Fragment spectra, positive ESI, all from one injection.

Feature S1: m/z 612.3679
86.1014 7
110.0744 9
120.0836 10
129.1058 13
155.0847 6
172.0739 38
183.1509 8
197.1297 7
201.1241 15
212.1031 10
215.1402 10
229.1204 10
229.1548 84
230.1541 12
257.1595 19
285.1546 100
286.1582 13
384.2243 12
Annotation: C28H50N7O8+; most likely C28H49N7O8 as [M+H]+. No structure assigned. Estimated probability 0.90. Retention time: 3.9 min.
Peaks:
- m/z 384.2243 C17H30N5O5+
- m/z 230.1541 C15H20NO+
- m/z 229.1548 C11H21N2O3+
- m/z 229.1204 C11H13N6+
- m/z 215.1402 C10H19N2O3+
- m/z 212.1031 C9H14N3O3+
- m/z 201.1241 C9H17N2O3+
- m/z 197.1297 C10H17N2O2+
- m/z 155.0847 C12H11+

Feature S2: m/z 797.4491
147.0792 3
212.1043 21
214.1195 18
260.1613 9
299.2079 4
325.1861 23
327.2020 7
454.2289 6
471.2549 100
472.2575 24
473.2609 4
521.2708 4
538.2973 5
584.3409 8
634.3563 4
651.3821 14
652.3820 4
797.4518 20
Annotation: C35H61N10O11+; most likely C35H60N10O11 as [M+H]+. No structure assigned. Estimated probability 0.71. Retention time: 3.6 min.
Peaks:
- m/z 797.4518 precursor
- m/z 214.1195 C9H16N3O3+
- m/z 212.1043 C9H14N3O3+

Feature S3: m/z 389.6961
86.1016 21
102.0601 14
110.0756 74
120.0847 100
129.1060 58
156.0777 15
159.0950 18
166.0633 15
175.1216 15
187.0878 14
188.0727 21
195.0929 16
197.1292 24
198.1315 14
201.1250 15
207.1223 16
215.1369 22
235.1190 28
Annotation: Unassigned. Retention time: 3.8 min.

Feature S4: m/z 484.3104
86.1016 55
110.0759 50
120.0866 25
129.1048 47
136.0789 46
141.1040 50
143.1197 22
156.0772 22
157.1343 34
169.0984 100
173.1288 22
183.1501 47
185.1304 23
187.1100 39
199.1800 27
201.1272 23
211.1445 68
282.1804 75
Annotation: C23H42N5O6+; most likely C23H41N5O6 as [M+H]+. No structure assigned. Class: Polypeptides. This scan alone may not settle the call. Estimated probability 0.90. Retention time: 3.4 min.
Peaks:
- m/z 282.1804 C14H24N3O3+
- m/z 211.1445 C11H19N2O2+
- m/z 201.1272 C14H17O+
- m/z 199.1800 C11H23N2O+
- m/z 187.1100 C11H13N3+•
- m/z 183.1501 C10H19N2O+
- m/z 173.1288 C8H17N2O2+
- m/z 169.0984 C8H13N2O2+
- m/z 157.1343 C8H17N2O+
- m/z 156.0772 C6H10N3O2+

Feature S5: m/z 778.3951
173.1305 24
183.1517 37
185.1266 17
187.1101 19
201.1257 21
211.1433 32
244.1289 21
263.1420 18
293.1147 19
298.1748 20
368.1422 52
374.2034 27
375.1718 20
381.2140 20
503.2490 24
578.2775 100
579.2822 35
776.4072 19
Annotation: Tentative composition C36H56N7O12+. Estimated probability 0.82. Retention time: 3.4 min.
Candidates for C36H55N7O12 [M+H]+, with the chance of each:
- CCC(C)C(NC(=O)C1CCCN1C(=O)C(NC(=O)C(N)C(C)O)C(C)C)C(=O)NC(Cc1ccc(O)cc1)C(=O)NC(CCC(=O)O)C(=O)NCC(=O)O: 23%
- other: 77%
Peaks:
- m/z 244.1289 C10H18N3O4+
- m/z 201.1257 C12H15N3+•
- m/z 187.1101 C11H13N3+•

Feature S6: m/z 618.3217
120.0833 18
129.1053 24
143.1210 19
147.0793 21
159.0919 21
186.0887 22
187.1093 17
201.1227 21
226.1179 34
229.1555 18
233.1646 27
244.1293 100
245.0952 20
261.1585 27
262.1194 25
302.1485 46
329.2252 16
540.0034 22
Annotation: Tentative composition C29H44N7O8+. This spectrum alone may not be enough to confirm it. Estimated probability 0.51. Retention time: 3.8 min.
Peaks:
- m/z 262.1194 C13H16N3O3+
- m/z 233.1646 C14H21N2O+
- m/z 229.1555 C11H21N2O3+
- m/z 226.1179 C10H16N3O3+
- m/z 201.1227 C9H17N2O3+
- m/z 187.1093 C8H15N2O3+
- m/z 159.0919 C10H11N2+
- m/z 147.0793 C8H9N3+•

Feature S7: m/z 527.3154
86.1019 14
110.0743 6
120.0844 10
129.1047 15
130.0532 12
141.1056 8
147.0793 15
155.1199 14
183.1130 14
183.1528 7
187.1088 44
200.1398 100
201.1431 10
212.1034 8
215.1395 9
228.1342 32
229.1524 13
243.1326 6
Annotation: Tentative composition C24H43N6O7+. Estimated probability 0.69. Retention time: 3.3 min.
Peaks:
- m/z 228.1342 C10H18N3O3+
- m/z 215.1395 C10H19N2O3+
- m/z 212.1034 C9H14N3O3+
- m/z 200.1398 C9H18N3O2+
- m/z 187.1088 C8H15N2O3+
- m/z 183.1130 C9H15N2O2+
- m/z 147.0793 C8H9N3+•
- m/z 130.0532 C8H6N2+•

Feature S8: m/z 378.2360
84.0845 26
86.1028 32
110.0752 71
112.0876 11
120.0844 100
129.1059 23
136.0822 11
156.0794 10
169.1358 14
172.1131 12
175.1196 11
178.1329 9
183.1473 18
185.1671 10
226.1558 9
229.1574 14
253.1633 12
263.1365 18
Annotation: Ion formula C20H32N3O4+; adduct and structure open. This scan alone may not settle the call. Much of the strong signal is not assigned to this ion. Retention time: 3.7 min.

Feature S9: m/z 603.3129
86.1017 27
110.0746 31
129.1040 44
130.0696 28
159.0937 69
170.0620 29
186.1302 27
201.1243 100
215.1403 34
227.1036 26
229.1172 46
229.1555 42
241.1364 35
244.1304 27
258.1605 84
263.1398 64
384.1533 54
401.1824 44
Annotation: Tentative composition C29H43N6O8+. This spectrum alone may not be enough to confirm it. Estimated probability 0.60. Retention time: 3.7 min.
Candidates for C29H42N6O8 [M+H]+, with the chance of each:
- CC(C)C(N)C(=O)N1CCCC1C(=O)NC(Cc1ccc(O)cc1)C(=O)N1CCCC1C(=O)NC(CCC(N)=O)C(=O)O: 39%
- other: 61%
Peaks:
- m/z 401.1824 C20H25N4O5+
- m/z 263.1398 C14H19N2O3+
- m/z 258.1605 C15H20N3O+
- m/z 244.1304 C10H18N3O4+
- m/z 229.1555 C11H21N2O3+
- m/z 215.1403 C10H19N2O3+
- m/z 201.1243 C9H17N2O3+

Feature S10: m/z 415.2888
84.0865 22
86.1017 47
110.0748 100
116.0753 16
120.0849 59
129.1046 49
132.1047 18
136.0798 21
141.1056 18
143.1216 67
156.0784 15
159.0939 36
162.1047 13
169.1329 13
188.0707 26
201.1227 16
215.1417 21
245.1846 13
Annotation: Tentative composition C20H39N4O5+. This scan alone may not settle the call. Much of the strong signal is not assigned to this ion. Retention time: 3.8 min.

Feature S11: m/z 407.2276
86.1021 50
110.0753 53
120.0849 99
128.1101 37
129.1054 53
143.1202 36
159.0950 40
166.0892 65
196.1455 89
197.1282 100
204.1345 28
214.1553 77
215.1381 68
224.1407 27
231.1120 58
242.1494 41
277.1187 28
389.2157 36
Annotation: Tentative composition C20H31N4O5+. This scan alone may not settle the call. Retention time: 3.6 min.

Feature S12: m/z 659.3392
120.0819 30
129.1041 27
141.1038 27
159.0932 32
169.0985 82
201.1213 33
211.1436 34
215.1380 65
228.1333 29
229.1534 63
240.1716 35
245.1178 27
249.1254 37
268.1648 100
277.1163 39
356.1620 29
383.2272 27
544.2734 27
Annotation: C32H47N6O9+; most likely C32H46N6O9 as [M+H]+. No structure assigned. This scan alone may not settle the call. Estimated probability 0.79. Retention time: 3.7 min.
Candidates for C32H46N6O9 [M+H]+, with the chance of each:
- CC(NC(=O)C1CCCN1C(=O)C(Cc1ccccc1)NC(=O)C(N)CCC(=O)O)C(=O)NC(C(=O)N1CCCC1C(=O)O)C(C)C (in silico): 16%
- other: 84%
Peaks:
- m/z 544.2734 C27H38N5O7+
- m/z 356.1620 C19H22N3O4+
- m/z 268.1648 C13H22N3O3+
- m/z 249.1254 C13H17N2O3+
- m/z 245.1178 C15H17O3+
- m/z 240.1716 C12H22N3O2+
- m/z 211.1436 C11H19N2O2+
- m/z 169.0985 C8H13N2O2+
- m/z 120.0819 C8H10N+

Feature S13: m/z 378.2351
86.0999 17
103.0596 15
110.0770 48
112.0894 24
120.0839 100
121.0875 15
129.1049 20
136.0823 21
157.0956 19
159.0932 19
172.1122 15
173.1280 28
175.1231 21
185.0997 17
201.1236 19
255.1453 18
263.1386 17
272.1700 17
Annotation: Tentative composition C20H32N3O4+. This scan alone may not settle the call. Much of the strong signal is not assigned to this ion. Retention time: 3.8 min.

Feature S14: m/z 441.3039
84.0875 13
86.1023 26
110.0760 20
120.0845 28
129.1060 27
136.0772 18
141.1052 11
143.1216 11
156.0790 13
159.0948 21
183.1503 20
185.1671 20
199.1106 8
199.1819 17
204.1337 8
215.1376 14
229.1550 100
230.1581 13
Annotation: C22H41N4O5+; most likely C22H40N4O5 as [M+H]+. No structure assigned. Much of the strong signal is not assigned to this ion. Retention time: 3.6 min.

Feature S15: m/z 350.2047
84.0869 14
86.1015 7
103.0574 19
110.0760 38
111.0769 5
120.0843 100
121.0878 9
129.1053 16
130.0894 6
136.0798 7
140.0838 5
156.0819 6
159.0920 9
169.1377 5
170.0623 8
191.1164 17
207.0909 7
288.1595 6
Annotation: C18H28N3O4+; most likely C18H27N3O4 as [M+H]+. No structure assigned. Much of the strong signal is not assigned to this ion. Retention time: 3.6 min.

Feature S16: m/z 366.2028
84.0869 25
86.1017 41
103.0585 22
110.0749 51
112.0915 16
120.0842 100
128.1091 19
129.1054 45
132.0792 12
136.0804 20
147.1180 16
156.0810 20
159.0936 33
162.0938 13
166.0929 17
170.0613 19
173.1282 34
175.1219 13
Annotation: Ion formula C18H28N3O5+; adduct and structure open. This scan alone may not settle the call. Much of the strong signal is not assigned to this ion. Retention time: 3.6 min.

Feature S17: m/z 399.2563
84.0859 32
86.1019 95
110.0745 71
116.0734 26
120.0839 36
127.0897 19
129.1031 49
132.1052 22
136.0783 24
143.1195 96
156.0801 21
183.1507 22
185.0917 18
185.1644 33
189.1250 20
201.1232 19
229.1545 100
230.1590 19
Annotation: C19H35N4O5+; most likely C19H34N4O5 as [M+H]+. No structure assigned. This scan alone may not settle the call. Estimated probability 0.70. Retention time: 3.5 min.
Candidates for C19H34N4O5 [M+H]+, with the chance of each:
- CCC(C)C(NC(=O)C1CCCN1C(=O)C(NC(=O)C(C)N)C(C)C)C(=O)O: 12%
- other: 88%
Peaks:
- m/z 229.1545 C11H21N2O3+
- m/z 201.1232 C9H17N2O3+
- m/z 189.1250 C8H17N2O3+
- m/z 185.1644 C10H21N2O+
- m/z 185.0917 C8H13N2O3+
- m/z 183.1507 C10H19N2O+
- m/z 156.0801 C11H10N+
- m/z 129.1031 C6H13N2O+

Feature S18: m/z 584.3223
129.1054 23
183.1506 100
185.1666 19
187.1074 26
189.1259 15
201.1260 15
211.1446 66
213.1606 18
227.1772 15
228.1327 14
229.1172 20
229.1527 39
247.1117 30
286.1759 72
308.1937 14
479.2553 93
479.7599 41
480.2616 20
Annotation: Not annotated. Retention time: 3.7 min.

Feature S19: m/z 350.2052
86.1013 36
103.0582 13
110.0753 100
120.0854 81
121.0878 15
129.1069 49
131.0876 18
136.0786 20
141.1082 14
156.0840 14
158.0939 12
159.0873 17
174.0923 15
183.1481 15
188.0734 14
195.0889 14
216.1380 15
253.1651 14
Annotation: Ion formula C18H28N3O4+; adduct and structure open. This scan alone may not settle the call. Much of the strong signal is not assigned to this ion. Retention time: 3.6 min.

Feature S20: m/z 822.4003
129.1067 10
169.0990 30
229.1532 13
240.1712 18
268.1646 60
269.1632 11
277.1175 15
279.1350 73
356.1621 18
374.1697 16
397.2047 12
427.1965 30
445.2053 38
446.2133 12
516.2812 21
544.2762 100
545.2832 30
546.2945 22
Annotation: C41H56N7O11+; most likely C41H55N7O11 as [M+H]+. No structure assigned. Class: Carboxylic acids and derivatives. Estimated probability 0.85. Retention time: 3.9 min.
Peaks:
- m/z 277.1175 C14H17N2O4+
- m/z 240.1712 C12H22N3O2+

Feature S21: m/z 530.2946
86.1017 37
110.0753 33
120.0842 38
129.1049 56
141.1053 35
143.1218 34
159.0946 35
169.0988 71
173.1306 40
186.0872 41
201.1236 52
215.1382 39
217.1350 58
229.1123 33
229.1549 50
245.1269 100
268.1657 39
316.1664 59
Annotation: C27H40N5O6+; most likely C27H39N5O6 as [M+H]+. No structure assigned. Class: Polypeptides. This scan alone may not settle the call. Estimated probability 0.79. Retention time: 3.6 min.
Peaks:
- m/z 316.1664 C17H22N3O3+
- m/z 268.1657 C13H22N3O3+
- m/z 229.1549 C11H21N2O3+
- m/z 217.1350 C13H17N2O+
- m/z 201.1236 C9H17N2O3+
- m/z 186.0872 C7H12N3O3+

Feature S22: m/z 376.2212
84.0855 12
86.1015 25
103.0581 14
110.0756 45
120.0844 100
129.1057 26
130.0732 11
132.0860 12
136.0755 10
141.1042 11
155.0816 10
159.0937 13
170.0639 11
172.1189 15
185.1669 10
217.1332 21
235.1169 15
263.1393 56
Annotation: Tentative composition C20H30N3O4+. Much of the strong signal is not assigned to this ion. Retention time: 3.7 min.

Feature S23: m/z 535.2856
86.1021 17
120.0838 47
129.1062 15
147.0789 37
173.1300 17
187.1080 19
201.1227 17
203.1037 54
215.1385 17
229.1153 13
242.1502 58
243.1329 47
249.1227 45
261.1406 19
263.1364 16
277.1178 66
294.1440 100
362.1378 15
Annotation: C25H39N6O7+; most likely C25H38N6O7 as [M+H]+. No structure assigned. Estimated probability 0.75. Retention time: 3.4 min.
Peaks:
- m/z 277.1178 C14H17N2O4+
- m/z 263.1364 C9H19N4O5+
- m/z 261.1406 C18H17N2+
- m/z 249.1227 C13H17N2O3+
- m/z 242.1502 C11H20N3O3+
- m/z 229.1153 C5H17N4O6+
- m/z 215.1385 C10H19N2O3+
- m/z 201.1227 C9H17N2O3+
- m/z 187.1080 C8H15N2O3+
- m/z 147.0789 C8H9N3+•

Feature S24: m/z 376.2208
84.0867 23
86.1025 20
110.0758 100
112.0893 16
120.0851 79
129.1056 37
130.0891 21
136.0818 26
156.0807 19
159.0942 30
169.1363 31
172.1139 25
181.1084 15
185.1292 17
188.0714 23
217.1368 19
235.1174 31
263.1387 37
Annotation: Tentative composition C20H30N3O4+. This scan alone may not settle the call. Much of the strong signal is not assigned to this ion. Retention time: 3.6 min.

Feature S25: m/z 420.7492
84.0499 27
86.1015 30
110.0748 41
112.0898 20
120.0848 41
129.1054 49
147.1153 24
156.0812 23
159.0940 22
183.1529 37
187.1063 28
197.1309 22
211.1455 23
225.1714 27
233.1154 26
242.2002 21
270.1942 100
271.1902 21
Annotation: Fragments with one fitting formula: 156.0812 C11H10N+. Retention time: 3.7 min.

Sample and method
Source: Mus musculus
MS platform: maXis 4G
Material: duodenum
Extract: methanol-water (7:3)
Treatment: taurocholic acid gavage
Project: Bile acids gavage experiment
Accession: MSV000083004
